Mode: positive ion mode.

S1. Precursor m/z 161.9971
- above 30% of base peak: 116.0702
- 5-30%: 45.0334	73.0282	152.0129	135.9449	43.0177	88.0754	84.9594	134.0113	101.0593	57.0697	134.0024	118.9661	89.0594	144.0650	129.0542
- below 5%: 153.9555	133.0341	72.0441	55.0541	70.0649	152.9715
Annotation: By mass alone: 43.0177 C2H3O+. tR 7.2 min.

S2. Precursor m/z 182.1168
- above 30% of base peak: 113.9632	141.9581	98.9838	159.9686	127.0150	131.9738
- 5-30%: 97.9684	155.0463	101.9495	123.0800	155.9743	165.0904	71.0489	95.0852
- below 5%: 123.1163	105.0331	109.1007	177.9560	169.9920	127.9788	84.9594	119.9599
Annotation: Tentative composition C10H16NO2+. Some main peaks are unassigned, so the spectrum may be mixed. tR 7.3 min.

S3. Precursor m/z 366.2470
- above 30% of base peak: 101.0593 [C5H9O2+]
- 5-30%: 59.0489 [C3H7O+]	87.0437 [C4H7O2+]	73.0282 [C3H5O2+]	117.0906 [C6H13O2+]
- below 5%: 102.0627	57.0333	57.0697
Annotation: Ion C17H36NO7+, likely [M+NH4]+ of C17H32O7; structure open. Estimated probability 0.81. tR 7.3 min.

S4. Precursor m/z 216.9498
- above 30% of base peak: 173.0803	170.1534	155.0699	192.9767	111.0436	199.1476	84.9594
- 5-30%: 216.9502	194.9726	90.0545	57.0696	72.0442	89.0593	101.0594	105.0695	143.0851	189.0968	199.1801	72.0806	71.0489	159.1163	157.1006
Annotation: No confident match or formula. tR 7.0 min.

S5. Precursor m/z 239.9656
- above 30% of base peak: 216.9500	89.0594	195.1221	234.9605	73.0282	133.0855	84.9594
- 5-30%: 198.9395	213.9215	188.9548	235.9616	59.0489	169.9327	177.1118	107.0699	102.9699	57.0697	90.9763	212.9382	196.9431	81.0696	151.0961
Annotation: Unassigned. tR 7.0 min.

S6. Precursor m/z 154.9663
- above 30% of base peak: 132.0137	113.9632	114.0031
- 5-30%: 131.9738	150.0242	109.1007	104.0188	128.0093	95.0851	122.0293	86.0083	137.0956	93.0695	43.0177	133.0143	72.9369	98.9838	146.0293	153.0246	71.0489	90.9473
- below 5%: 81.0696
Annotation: No annotation. tR 7.2 min.

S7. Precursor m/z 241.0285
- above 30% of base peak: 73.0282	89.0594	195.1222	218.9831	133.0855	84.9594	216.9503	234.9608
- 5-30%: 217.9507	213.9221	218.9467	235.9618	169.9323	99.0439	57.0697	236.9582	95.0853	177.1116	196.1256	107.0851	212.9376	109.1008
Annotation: Composition C12H10NaO2S+; not identified further. This ion alone may not settle the call. Some main peaks are unassigned, so the spectrum may be mixed. tR 7.0 min.

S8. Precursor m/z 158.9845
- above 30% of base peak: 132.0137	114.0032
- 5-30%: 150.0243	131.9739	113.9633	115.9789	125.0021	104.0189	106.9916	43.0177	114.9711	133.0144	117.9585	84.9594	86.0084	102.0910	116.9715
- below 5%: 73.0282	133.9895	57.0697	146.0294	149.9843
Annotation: Losses from the precursor: HCN to 131.9739, HNCO to 115.9789, CH3NO to 113.9633. By mass alone: 43.0177 C2H3O+. tR 7.2 min.

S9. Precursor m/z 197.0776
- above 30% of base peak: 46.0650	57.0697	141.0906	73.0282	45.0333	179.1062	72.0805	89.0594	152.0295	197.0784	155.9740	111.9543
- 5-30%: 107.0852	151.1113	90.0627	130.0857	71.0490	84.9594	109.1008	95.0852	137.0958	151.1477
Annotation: By mass alone: 141.0906 C8H13O2+, 130.0857 C6H12NO2+, 95.0852 C7H11+, 89.0594 C4H9O2+, 73.0282 C3H5O2+, 71.0490 C4H7O+, 57.0697 C4H9+, 45.0333 C2H5O+. tR 7.0 min.

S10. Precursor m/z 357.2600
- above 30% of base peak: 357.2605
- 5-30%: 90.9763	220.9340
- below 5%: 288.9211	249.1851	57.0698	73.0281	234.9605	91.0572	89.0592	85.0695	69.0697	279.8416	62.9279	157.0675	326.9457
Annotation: Tentative composition C18H38NaO5+. This ion alone may not settle the call. tR 7.0 min.

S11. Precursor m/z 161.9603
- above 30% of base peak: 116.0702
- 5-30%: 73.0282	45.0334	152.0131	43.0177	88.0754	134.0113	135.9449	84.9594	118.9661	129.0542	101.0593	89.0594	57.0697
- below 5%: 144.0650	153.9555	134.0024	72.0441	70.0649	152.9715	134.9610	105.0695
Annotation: Unassigned. tR 7.3 min.

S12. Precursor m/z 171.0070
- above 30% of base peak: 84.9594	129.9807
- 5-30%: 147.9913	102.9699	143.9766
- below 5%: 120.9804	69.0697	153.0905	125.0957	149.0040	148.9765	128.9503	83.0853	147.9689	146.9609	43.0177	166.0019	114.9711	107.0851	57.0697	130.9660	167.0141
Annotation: Likely calcium adduct ion: CaC4H7N2O3+. Estimated probability 0.87. tR 7.2 min.

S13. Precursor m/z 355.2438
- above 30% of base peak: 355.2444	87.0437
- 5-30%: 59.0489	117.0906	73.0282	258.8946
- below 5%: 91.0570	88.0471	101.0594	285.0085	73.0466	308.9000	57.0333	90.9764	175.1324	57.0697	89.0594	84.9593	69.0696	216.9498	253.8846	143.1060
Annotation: By mass alone: 117.0906 C6H13O2+, 101.0594 C5H9O2+, 87.0437 C4H7O2+, 73.0282 C3H5O2+, 59.0489 C3H7O+. tR 7.0 min.

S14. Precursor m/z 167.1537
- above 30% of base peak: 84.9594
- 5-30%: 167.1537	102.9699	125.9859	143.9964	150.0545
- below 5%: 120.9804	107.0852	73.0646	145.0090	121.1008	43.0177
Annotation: Tentative composition C10H19N2+. The call may need more than this one scan. Some main peaks are unassigned, so the spectrum may be mixed. tR 6.9 min.

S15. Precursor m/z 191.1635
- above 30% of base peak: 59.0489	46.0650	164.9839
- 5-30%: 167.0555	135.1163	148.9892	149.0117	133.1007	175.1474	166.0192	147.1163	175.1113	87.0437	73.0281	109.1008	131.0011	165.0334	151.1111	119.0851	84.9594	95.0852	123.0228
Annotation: Tentative composition C10H23O3+. Some main peaks are unassigned, so the spectrum may be mixed. tR 7.3 min.

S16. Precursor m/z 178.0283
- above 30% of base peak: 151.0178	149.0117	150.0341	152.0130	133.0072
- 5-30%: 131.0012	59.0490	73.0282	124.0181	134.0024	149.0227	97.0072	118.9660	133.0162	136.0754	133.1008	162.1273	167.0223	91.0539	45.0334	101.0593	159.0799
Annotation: Likely calcium adduct ion: CaC6H8N3O+. Estimated probability 0.73. tR 7.2 min.

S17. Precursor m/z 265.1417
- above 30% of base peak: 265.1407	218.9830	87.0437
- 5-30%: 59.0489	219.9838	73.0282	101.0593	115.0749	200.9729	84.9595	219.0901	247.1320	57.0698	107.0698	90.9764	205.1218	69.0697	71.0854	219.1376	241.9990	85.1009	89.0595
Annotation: Losses from the precursor: H2O to 247.1320, C2H4O2 to 205.1218. By mass alone: 115.0749 C6H11O2+, 107.0698 C4H11O3+, 101.0593 C5H9O2+, 89.0595 C4H9O2+, 87.0437 C4H7O2+, 85.1009 C6H13+, 73.0282 C3H5O2+, 71.0854 C5H11+, 69.0697 C5H9+, 59.0489 C3H7O+, 57.0698 C4H9+. tR 7.1 min.

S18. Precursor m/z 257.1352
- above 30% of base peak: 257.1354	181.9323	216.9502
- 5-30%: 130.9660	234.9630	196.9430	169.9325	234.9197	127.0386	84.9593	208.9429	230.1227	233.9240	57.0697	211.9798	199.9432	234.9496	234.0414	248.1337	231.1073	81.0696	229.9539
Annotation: By mass alone: 81.0696 C6H9+, 57.0697 C4H9+. tR 7.0 min.

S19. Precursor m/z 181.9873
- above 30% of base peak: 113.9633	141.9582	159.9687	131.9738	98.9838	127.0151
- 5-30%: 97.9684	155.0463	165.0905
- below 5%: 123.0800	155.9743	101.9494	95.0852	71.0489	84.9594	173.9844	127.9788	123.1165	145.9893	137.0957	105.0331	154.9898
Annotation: Reads as inorganic or metal-containing ion. Estimated probability 0.80. tR 7.2 min.

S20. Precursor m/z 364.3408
- above 30% of base peak: 87.0438 [C4H7O2+]
- 5-30%: 89.0594	59.0490 [C3H7O+]	101.0593 [C5H9O2+]	90.9762	74.0962	151.0958 [C6H15O4+]	57.0697 [C4H9+]	133.0856	71.0854 [C5H11+]	85.1010 [C6H13+]	203.0523
- below 5%: 73.0283 [C3H5O2+]	341.8815	84.9595	72.0806	115.0750	307.8907	346.8947	232.9271	50.0309	185.0424
Annotation: Tentative composition C20H46NO4+. The call may need more than this one scan. Estimated probability 0.60. tR 7.1 min.
Candidates for C20H42O4 [M+NH4]+, with the chance of each: 2-[2-(2-tetradecoxyethoxy)ethoxy]ethanol, CCCCCCCCCCCCCCOCCOCCOCCO, p=24%; not listed, p=76%

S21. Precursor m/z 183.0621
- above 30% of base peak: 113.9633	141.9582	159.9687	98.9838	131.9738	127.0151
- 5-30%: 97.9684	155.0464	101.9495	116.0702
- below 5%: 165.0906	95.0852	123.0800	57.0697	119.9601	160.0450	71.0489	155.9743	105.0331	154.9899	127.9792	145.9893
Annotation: Composition C7H12NaO4+; not identified further. This ion alone may not settle the call. Some main peaks are unassigned, so the spectrum may be mixed. tR 7.0 min.

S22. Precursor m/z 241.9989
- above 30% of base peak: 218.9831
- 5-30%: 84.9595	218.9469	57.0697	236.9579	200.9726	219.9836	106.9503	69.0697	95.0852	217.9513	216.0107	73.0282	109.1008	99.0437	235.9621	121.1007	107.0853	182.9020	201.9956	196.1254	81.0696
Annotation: Unassigned. tR 7.0 min.

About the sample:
Sample origin: Archangium primigenium
Acquired on: Orbitrap Fusion
Method: Orbitrap Fusion
Study: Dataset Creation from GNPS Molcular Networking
Tags: Archangium
